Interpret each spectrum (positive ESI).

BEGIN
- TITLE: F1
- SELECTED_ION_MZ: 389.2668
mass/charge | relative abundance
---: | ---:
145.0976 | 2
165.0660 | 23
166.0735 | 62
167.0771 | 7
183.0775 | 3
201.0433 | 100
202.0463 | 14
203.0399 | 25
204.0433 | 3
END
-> Tentative composition C24H37O4+. Another ion of the same compound would help confirm this. Some main peaks are unassigned, so the spectrum may be mixed. Eluted at 295 s.

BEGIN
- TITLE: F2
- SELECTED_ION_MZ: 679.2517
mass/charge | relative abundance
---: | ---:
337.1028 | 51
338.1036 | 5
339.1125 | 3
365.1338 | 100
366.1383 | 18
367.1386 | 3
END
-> Candidate ion formulas, none certain: C28H43N2O17+ (100% of fragment height); C26H44N2NaO17+ (100% of fragment height). Eluted at 3 s.

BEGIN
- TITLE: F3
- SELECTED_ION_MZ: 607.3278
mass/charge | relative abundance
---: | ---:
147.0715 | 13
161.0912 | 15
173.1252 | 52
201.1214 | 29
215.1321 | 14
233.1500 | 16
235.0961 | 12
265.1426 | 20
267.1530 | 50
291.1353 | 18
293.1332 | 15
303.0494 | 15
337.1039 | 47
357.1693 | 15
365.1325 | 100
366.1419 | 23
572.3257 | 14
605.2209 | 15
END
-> Fragments with one fitting formula: 161.0912 C6H13N2O3+. Eluted at 199 s.

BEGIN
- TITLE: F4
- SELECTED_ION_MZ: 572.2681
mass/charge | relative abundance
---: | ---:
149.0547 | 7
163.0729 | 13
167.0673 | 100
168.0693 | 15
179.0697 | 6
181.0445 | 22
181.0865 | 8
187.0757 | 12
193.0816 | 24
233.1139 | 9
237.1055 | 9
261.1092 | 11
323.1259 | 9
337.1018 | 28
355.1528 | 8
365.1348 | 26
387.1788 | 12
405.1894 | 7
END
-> Tentative composition C27H42NO12+. A better scan would help confirm this. Some main peaks are unassigned, so the spectrum may be mixed. Eluted at 223 s.

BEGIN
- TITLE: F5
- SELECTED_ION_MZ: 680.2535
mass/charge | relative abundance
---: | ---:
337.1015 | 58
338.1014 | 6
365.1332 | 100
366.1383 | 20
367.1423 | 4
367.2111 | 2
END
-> Candidate ion formulas, none certain: C32H42NO15+ (93% of fragment height). Under C32H42NO15+: assigned ions: 365.1332 C29H17+, 338.1014 C19H16NO5+. Eluted at 222 s.

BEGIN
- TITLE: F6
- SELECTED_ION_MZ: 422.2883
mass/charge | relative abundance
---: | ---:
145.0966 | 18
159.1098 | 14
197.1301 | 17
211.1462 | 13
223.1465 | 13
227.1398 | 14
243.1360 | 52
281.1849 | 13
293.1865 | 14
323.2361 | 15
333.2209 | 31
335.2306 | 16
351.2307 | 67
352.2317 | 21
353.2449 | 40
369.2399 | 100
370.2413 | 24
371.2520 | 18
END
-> The ion is C24H40NO5+. A better scan would help confirm this. Eluted at 311 s.

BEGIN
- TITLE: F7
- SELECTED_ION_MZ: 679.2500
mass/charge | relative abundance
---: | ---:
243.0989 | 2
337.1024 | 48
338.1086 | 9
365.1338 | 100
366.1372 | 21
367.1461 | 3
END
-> Candidate ion formulas, none certain: C33H44O13P+ (100% of fragment height); C38H40NaO10+ (100% of fragment height). Eluted at 4 s.

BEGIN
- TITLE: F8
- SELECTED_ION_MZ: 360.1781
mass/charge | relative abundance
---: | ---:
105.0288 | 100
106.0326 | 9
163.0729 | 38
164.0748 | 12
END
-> Tentative composition C20H26NO5+. A better scan would help confirm this. Some main peaks are unassigned, so the spectrum may be mixed. Eluted at 5 s.

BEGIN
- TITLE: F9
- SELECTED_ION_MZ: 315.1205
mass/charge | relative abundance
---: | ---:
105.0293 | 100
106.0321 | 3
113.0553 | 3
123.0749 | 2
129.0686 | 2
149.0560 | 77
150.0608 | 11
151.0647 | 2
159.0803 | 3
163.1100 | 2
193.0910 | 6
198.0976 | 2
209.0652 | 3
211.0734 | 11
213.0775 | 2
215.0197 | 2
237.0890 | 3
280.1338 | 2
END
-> The ion is C18H19O5+. A better scan would help confirm this. Some main peaks are unassigned, so the spectrum may be mixed. Eluted at 255 s.

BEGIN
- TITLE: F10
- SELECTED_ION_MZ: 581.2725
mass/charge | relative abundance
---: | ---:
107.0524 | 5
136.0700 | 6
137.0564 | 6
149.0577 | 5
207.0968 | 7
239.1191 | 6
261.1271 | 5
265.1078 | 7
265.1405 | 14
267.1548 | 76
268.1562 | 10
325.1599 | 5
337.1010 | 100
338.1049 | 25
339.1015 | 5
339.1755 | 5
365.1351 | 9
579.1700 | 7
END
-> Tentative composition C31H42NaO9+. A better scan would help confirm this. Some main peaks are unassigned, so the spectrum may be mixed. Eluted at 198 s.

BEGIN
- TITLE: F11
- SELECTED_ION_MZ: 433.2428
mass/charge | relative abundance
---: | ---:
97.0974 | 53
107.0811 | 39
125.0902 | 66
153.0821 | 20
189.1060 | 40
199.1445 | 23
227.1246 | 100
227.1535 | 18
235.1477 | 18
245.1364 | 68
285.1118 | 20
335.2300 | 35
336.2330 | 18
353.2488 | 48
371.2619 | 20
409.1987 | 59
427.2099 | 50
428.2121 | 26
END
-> Tentative composition C21H37O9+. A better scan would help confirm this. Some main peaks are unassigned, so the spectrum may be mixed. Eluted at 308 s.

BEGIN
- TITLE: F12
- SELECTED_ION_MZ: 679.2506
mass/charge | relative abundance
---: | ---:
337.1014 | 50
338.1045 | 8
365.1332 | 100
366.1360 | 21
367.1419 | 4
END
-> Candidate ion formulas, none certain: C26H44N2NaO17+ (100% of fragment height). Eluted at 36 s.

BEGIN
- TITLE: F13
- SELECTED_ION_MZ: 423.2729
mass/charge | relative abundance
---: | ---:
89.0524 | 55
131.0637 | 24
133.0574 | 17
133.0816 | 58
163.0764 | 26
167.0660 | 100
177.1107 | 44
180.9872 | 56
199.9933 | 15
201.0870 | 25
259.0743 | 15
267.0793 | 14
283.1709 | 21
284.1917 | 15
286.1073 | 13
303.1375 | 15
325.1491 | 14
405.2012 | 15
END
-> Tentative composition C24H39O6+. A better scan would help confirm this. Some main peaks are unassigned, so the spectrum may be mixed. Eluted at 229 s.

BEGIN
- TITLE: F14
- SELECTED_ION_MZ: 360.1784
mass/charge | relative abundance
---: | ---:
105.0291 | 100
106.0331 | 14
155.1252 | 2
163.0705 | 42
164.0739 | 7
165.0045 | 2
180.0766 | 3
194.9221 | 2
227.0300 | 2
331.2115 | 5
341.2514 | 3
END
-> Tentative composition C20H26NO5+. A better scan would help confirm this. Some main peaks are unassigned, so the spectrum may be mixed. Eluted at 155 s.

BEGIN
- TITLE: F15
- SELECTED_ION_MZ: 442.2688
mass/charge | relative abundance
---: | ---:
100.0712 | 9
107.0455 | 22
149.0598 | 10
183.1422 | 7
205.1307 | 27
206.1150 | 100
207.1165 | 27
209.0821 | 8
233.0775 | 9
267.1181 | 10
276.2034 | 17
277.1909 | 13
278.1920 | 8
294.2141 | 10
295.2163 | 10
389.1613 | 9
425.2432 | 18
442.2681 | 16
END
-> Precursor loses NH3 to 425.2432. Fragment formulas: 425.2432 C25H33N2O4+, 107.0455 C2H7N2O3+. Tentative composition C25H36N3O4+. Eluted at 206 s.

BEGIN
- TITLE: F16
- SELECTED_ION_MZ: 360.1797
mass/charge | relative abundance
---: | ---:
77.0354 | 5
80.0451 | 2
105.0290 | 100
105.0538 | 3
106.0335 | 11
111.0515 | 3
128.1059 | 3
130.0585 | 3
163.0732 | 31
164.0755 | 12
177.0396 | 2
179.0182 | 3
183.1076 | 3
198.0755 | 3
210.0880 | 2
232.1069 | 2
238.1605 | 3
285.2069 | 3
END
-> The ion is C20H26NO5+. Some main peaks are unassigned, so the spectrum may be mixed. Eluted at 186 s.

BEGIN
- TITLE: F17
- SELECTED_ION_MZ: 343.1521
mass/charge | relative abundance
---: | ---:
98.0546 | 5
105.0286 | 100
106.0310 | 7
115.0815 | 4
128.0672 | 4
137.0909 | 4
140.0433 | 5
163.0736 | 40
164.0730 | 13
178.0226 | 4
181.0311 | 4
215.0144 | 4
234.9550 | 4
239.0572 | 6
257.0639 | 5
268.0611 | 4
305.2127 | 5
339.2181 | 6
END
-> The ion is C20H23O5+. Some main peaks are unassigned, so the spectrum may be mixed. Eluted at 161 s.

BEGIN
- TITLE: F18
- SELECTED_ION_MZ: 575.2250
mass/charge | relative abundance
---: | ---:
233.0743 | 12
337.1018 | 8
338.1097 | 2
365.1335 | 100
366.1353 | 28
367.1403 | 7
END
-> Likely formula C31H36O9 ([M+Na]+, ion C31H36NaO9+). A better scan would help confirm this. Confidence 0.74. Eluted at 244 s.

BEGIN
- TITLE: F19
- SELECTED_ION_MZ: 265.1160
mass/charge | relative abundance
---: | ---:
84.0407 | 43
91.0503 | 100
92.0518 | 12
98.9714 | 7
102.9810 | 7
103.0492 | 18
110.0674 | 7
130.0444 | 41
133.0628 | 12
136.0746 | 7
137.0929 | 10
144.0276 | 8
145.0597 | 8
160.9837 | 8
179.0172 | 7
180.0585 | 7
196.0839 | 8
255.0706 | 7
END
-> Fragments with one fitting formula: 145.0597 C5H9N2O3+, 103.0492 C3H7N2O2+. Eluted at 167 s.

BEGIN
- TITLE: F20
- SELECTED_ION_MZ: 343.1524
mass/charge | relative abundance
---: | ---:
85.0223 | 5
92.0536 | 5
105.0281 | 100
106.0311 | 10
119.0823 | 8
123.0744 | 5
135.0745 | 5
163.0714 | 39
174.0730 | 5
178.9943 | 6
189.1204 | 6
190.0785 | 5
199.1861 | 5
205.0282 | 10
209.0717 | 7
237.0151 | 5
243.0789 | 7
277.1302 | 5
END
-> Tentative composition C20H23O5+. Some main peaks are unassigned, so the spectrum may be mixed. Eluted at 254 s.

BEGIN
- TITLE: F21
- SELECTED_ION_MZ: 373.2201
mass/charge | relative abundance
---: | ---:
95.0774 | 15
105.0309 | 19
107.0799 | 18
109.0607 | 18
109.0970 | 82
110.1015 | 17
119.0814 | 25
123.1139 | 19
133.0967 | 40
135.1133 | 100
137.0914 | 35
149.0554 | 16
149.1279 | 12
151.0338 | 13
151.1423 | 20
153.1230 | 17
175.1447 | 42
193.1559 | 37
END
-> The ion is C19H33O7+. A better scan would help confirm this. Some main peaks are unassigned, so the spectrum may be mixed. Eluted at 230 s.

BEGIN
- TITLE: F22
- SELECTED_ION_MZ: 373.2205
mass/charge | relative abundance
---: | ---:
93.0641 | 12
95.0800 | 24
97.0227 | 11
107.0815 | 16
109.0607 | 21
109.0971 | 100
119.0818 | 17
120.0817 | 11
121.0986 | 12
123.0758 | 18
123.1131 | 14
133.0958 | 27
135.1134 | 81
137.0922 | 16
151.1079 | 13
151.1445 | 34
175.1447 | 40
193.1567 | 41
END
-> Precursor loses C6H12O6 to 193.1567. Fragments with one fitting formula: 107.0815 C3H11N2O2+. Eluted at 228 s.

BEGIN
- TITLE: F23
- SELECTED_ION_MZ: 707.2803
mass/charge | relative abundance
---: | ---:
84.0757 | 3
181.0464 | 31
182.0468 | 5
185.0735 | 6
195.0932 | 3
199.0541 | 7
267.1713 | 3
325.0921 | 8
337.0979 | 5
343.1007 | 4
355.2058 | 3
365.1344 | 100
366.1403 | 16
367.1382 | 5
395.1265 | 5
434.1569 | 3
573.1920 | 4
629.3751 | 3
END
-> Tentative composition C40H44NaO10+. Confidence 0.57. Eluted at 210 s.

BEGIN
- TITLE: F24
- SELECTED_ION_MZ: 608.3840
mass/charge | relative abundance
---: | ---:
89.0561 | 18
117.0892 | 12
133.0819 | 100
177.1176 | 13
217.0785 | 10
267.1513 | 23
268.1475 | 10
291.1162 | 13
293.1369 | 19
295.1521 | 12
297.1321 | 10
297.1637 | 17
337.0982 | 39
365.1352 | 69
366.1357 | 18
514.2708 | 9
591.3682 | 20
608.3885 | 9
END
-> Tentative composition C26H58NO14+. A better scan would help confirm this. Some main peaks are unassigned, so the spectrum may be mixed. Eluted at 209 s.

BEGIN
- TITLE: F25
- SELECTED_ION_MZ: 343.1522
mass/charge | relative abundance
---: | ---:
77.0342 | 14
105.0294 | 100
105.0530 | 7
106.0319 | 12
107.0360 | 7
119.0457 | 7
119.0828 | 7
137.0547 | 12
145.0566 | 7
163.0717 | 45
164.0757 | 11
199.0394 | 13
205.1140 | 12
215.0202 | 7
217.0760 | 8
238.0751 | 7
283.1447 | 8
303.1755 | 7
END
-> The ion is C20H23O5+. Some main peaks are unassigned, so the spectrum may be mixed. Eluted at 224 s.

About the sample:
Species: Homo sapiens
MS platform: maXis
Study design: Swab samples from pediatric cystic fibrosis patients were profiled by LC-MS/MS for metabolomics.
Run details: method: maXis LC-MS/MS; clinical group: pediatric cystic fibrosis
Dataset: Pediatric CF samples
Keywords: Cystic fibrosis, pediatric
